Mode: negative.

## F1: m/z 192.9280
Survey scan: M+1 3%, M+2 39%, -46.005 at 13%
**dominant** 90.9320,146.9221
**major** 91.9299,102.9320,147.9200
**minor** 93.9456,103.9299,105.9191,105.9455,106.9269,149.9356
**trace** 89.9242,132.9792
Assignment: Reads as inorganic or metal-containing ion. RT 40.9 min. Collision energy 21.5.

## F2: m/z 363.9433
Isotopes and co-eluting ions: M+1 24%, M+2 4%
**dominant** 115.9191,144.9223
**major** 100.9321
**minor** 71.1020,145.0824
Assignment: Reads as inorganic or metal-containing ion. This scan alone may not settle the call. RT 40.9 min. Collision energy 21.5.

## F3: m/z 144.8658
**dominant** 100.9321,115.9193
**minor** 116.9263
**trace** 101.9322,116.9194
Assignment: Reads as inorganic or metal-containing ion. The spectrum may be mixed. RT 40.9 min. Collision energy 21.5.

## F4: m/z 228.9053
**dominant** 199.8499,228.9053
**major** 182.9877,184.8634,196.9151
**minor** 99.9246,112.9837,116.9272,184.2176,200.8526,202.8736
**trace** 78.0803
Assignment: Reads as inorganic or metal-containing ion. The spectrum may be mixed. RT 40.9 min. Collision energy 21.5.

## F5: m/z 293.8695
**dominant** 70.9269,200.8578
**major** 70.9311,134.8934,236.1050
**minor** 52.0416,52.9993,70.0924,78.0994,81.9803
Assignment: Reads as inorganic or metal-containing ion. RT 40.9 min. Collision energy 21.5.

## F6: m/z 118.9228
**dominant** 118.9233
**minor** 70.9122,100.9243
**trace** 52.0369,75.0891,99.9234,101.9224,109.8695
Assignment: Reads as inorganic or metal-containing ion. The spectrum may be mixed. RT 40.9 min. Collision energy 21.5.

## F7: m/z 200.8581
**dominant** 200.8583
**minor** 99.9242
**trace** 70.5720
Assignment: Reads as inorganic or metal-containing ion. This scan alone may not settle the call. RT 40.9 min. Collision energy 21.5.

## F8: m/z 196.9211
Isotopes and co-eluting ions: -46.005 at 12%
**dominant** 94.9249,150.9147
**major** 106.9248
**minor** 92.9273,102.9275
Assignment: Reads as inorganic or metal-containing ion. This scan alone may not settle the call. RT 40.9 min. Collision energy 21.5.

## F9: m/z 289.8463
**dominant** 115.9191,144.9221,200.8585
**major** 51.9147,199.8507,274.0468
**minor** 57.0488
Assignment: Reads as inorganic or metal-containing ion. RT 40.9 min. Collision energy 21.5.

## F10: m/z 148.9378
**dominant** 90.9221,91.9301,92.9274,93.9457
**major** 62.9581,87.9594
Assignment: Reads as inorganic or metal-containing ion. The spectrum may be mixed. RT 40.9 min. Collision energy 21.5.

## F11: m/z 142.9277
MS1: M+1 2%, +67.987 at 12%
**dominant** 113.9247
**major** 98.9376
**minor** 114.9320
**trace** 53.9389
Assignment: Reads as inorganic or metal-containing ion. This scan alone may not settle the call. RT 40.9 min. Collision energy 21.5.

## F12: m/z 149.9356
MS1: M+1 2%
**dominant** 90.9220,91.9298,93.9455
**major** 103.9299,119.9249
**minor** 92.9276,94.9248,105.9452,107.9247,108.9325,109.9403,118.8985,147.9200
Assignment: Reads as inorganic or metal-containing ion. RT 40.9 min. Collision energy 21.5.

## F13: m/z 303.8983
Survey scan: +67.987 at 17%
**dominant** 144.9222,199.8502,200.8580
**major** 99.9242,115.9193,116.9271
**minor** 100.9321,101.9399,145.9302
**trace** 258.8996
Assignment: Reads as inorganic or metal-containing ion. RT 40.9 min. Collision energy 21.5.

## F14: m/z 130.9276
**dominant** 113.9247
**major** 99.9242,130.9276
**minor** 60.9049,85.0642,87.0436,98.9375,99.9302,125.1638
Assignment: Reads as inorganic or metal-containing ion. RT 40.9 min. Collision energy 21.5.

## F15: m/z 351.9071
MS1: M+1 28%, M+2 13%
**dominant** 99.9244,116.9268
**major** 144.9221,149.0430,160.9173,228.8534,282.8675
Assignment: Reads as inorganic or metal-containing ion. RT 40.9 min. Collision energy 21.5.

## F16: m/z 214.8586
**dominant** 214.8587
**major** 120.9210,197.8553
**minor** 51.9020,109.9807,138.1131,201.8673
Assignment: Reads as inorganic or metal-containing ion. The spectrum may be mixed. RT 40.9 min. Collision energy 21.5.

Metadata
Sample origin: Solanum lycopersicum
MS platform: Thermo Q Exactive Plus Orbitrap
Material: roots
Extract: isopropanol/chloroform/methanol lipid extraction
Strain: Moneymaker
Treatment: control (no waterlogging)
Method: C30 reversed phase, negative mode
Sample: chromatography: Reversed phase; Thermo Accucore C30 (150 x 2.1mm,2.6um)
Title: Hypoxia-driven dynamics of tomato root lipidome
